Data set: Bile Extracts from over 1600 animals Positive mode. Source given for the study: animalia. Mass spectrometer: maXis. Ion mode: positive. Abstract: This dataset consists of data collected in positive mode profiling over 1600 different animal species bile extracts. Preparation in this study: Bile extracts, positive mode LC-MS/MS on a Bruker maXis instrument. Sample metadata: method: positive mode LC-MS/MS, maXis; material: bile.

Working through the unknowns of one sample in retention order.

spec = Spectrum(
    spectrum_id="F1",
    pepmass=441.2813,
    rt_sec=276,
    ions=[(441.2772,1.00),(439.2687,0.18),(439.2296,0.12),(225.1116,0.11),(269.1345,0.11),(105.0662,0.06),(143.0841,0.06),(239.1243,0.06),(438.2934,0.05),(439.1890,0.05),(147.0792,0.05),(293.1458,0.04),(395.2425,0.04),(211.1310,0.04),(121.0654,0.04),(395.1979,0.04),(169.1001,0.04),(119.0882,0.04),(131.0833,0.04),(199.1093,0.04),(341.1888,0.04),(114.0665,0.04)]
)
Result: Losses from the precursor: C2H6O to 395.2425.

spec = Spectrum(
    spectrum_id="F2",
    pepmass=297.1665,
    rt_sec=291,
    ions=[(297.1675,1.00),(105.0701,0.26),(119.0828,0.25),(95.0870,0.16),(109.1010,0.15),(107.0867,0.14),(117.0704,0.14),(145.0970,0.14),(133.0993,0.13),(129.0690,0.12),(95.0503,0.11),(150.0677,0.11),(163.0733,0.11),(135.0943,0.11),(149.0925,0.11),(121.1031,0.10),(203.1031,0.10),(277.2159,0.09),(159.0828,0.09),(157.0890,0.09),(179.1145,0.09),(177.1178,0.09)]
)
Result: Low-mass fragments fit 117.0704 C9H9+, 109.1010 C8H13+, 107.0867 C8H11+, 105.0701 C8H9+, 95.0503 C6H7O+.

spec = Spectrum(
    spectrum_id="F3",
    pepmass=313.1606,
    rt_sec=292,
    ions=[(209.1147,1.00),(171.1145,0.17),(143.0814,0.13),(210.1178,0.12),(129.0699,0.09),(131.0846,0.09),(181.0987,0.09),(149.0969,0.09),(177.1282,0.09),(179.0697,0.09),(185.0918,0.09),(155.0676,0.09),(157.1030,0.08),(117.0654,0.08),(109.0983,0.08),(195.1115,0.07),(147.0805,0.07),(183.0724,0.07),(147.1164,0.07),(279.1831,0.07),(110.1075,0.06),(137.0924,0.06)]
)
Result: Low-mass fragments fit 129.0699 C10H9+.

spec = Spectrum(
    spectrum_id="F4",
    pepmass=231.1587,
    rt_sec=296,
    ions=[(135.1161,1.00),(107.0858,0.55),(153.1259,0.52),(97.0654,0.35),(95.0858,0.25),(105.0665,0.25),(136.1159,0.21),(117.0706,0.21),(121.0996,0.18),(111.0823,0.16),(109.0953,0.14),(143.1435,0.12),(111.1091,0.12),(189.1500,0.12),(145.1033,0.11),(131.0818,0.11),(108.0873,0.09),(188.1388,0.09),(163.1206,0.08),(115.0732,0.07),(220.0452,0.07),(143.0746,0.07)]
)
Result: Tentative composition C12H23O4+. Confidence 0.82.

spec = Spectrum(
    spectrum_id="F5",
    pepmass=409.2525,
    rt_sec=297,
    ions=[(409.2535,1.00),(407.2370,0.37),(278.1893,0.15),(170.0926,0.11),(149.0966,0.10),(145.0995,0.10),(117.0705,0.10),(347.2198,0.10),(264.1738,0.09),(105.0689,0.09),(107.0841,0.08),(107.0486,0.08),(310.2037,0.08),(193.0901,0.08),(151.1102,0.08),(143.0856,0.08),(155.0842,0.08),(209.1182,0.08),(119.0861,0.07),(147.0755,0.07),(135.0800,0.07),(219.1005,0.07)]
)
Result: Low-mass fragments fit 143.0856 C11H11+, 119.0861 C9H11+, 117.0705 C9H9+. Candidate ion formulas, none certain: C18H37N2O8+, score 0.09.

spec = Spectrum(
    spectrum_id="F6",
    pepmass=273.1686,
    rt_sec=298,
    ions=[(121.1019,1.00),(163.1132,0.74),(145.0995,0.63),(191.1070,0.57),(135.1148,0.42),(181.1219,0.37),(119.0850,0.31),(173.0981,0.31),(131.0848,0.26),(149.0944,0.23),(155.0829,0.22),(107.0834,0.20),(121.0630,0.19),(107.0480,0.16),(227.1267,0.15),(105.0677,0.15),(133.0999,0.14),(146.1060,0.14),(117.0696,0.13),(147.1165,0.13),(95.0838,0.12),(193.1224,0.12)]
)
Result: Losses from the precursor: C2H6O to 227.1267. Ion C14H25O5+, likely [M+H]+ of C14H24O5; structure open. Confidence 0.75.

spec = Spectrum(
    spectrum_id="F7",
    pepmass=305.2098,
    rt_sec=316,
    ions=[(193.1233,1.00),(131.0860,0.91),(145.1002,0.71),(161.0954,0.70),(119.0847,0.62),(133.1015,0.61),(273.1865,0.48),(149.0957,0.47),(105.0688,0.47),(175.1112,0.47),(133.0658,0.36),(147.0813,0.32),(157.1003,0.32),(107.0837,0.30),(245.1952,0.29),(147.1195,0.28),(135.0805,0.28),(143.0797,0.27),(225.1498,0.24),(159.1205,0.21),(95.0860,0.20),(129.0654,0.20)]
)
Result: Tentative composition C19H29O3+. Confidence 0.82.

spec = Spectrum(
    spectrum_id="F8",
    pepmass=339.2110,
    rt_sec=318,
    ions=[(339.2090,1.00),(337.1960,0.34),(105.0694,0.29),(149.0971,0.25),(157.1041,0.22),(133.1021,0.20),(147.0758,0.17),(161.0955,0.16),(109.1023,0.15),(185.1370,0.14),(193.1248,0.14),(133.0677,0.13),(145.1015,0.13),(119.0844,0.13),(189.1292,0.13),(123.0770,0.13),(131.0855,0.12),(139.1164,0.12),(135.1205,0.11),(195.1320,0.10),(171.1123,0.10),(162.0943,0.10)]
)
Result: Low-mass fragments fit 145.1015 C11H13+, 131.0855 C10H11+, 109.1023 C8H13+. Candidate ion formulas, none certain: C16H36O3PS+, score 0.12.
